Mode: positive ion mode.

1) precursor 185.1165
81.0703  0.18 "C6H9+"
84.9600  0.57
93.0701  0.35 "C7H9+ (loss of C3H8O3)"
95.0856  0.13 "C7H11+ (loss of C3H6O3)"
107.0856  0.29 "C8H11+ (loss of C2H6O3)"
121.1010  1.00 "C9H13+ (loss of CH2O2 + H2O)"
139.1113  0.37 "C9H15O+ (loss of CH2O2)"
149.0960  0.23 "C10H13O+ (loss of 2 H2O)"
167.1070  0.31 "C10H15O2+ (loss of H2O)"
185.1156  0.30 "C10H17O3+ precursor"
Result: Likely formula C10H16O3 ([M+H]+, ion C10H17O3+). It comes off at 441 s.

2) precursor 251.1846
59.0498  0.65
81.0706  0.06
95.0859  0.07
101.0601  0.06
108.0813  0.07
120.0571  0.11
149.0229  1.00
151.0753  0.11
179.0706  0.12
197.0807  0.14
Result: Best ion formula, uncertain: C12H27O5+. A better scan would help confirm this. Much of the strong signal is not assigned to this ion. It comes off at 444 s.

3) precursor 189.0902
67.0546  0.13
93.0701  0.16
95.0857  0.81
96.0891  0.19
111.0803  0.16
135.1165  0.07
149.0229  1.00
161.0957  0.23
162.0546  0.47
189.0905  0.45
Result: Ion formula C12H13O2+; adduct and structure open. It comes off at 444 s.

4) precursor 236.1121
81.0702  0.11 "C6H9+"
89.0600  0.12 "C4H9O2+"
95.0858  0.33 "C7H11+"
101.0602  0.12 "C5H9O2+"
137.9639  0.13
159.0649  1.00 "C7H11O4+ (loss of C2H7NO2)"
159.1166  0.12
165.0908  0.40
183.1015  0.11
217.1948  0.12
Result: Best ion formula, uncertain: C9H18NO6+. It comes off at 444 s.
Possible structures for C9H14O6 [M+NH4]+ (probability): triacetin, CC(=O)OCC(COC(C)=O)OC(C)=O, p=30%; something else, p=70%

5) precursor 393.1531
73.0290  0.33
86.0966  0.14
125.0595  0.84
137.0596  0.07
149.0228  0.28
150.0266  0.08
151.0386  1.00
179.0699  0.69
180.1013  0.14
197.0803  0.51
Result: The ion at 197.0803 would be the monomer if this is a proton-bound dimer. Low-mass fragments fit 125.0595 C7H9O2+, 86.0966 C5H12N+, 73.0290 C3H5O2+. It comes off at 444 s.

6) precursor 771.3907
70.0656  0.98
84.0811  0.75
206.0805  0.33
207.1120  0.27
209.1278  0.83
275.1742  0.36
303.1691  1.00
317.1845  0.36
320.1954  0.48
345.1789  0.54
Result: Low-mass fragments fit 84.0811 C5H10N+, 70.0656 C4H8N+. It comes off at 444 s.

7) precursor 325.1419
263.0923  0.12
279.1004  0.17 "C18H15O3+ (loss of C2H6O)"
288.1007  0.09
294.1238  1.00 "C19H18O3+•"
295.0949  0.18 "C18H15O4+ (loss of C2H6)"
295.1275  0.15
306.1111  0.25
307.1142  0.09
310.1185  0.46 "C19H18O4+•"
325.1430  0.22 "C20H21O4+ precursor"
Result: Likely formula C20H20O4 ([M+H]+, ion C20H21O4+). It comes off at 445 s.

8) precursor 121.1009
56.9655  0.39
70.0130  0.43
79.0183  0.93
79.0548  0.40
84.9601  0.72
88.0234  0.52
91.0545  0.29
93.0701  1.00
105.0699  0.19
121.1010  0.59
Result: Ion formula C9H13+; adduct and structure open. A better scan would help confirm this. It comes off at 446 s.

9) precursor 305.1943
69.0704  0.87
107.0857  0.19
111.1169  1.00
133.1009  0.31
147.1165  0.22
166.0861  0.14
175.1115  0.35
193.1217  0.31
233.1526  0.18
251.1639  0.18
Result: Mass differences fit 3 H2O to 251.1639. Low-mass fragments fit 147.1165 C11H15+, 133.1009 C10H13+, 111.1169 C8H15+, 107.0857 C8H11+, 69.0704 C5H9+. It comes off at 447 s.

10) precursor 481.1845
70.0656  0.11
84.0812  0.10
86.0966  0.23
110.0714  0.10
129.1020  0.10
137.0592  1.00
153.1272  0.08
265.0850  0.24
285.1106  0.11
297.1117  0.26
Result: Low-mass fragments fit 153.1272 C10H17O+, 129.1020 C6H13N2O+, 86.0966 C5H12N+, 84.0812 C5H10N+, 70.0656 C4H8N+. It comes off at 447 s.

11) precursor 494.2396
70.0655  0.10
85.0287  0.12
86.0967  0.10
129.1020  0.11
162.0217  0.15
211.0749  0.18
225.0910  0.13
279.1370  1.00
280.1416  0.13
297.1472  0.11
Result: Likely formula C25H32O9 ([M+NH4]+, ion C25H36NO9+). Much of the strong signal is not assigned to this ion. It comes off at 447 s.

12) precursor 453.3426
70.0654  0.10 "C4H8N+"
114.0911  0.09 "C6H12NO+"
129.1021  0.10 "C6H13N2O+"
209.1639  0.29 "C12H21N2O+"
226.1924  0.10
228.1592  0.08 "C12H22NO3+"
322.2494  0.56 "C18H32N3O2+"
435.3330  1.00 "C24H43N4O3+ (loss of H2O)"
436.3332  0.24
453.3424  0.55 "C24H45N4O4+ precursor"
Result: [M+H]+ of C24H44N4O4; best candidate, uncertain: O=C1CCCCCNC(=O)CCCCCNC(=O)CCCCCNC(=O)CCCCCN1. It comes off at 447 s.
Possible structures for C24H44N4O4 [M+H]+ (probability): O=C1CCCCCNC(=O)CCCCCNC(=O)CCCCCNC(=O)CCCCCN1, p=63%; something else, p=37%

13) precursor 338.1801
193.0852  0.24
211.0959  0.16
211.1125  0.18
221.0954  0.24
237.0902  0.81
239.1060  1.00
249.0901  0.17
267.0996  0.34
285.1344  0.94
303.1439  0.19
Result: Ion formula C14H28NO8+; adduct and structure open. Much of the strong signal is not assigned to this ion. It comes off at 448 s.

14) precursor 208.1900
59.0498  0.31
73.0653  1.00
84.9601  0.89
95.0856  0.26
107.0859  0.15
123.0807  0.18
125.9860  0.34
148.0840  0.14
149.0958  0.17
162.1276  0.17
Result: Best ion formula, uncertain: C10H26NO3+. A better scan would help confirm this. Much of the strong signal is not assigned to this ion. It comes off at 448 s.

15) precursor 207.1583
59.0497  0.20 "C3H7O+"
73.0652  1.00 "C4H9O+"
84.9601  0.21
95.0857  0.39 "C7H11+"
119.0853  0.11 "C9H11+ (loss of CH12O4)"
135.0437  0.22
147.0799  0.33
149.0956  0.13
161.0591  0.16
161.0953  0.11
Result: Likely formula C10H22O4 ([M+H]+, ion C10H23O4+). It comes off at 448 s.
Possible structures for C10H22O4 [M+H]+ (probability): COCC(C)OCC(C)OCC(C)O, p=14%; COC(CCCCCC(O)CO)OC (in silico), p=3%; something else, p=83%

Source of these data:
Listed for the study as a whole: Bacteria, Fungi
Acquired on: Q Exactive Plus
Study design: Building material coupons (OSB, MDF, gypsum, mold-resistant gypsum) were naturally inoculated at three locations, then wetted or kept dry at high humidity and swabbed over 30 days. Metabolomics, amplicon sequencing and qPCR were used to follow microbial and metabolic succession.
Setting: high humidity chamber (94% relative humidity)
Material: building material coupon swab
Study: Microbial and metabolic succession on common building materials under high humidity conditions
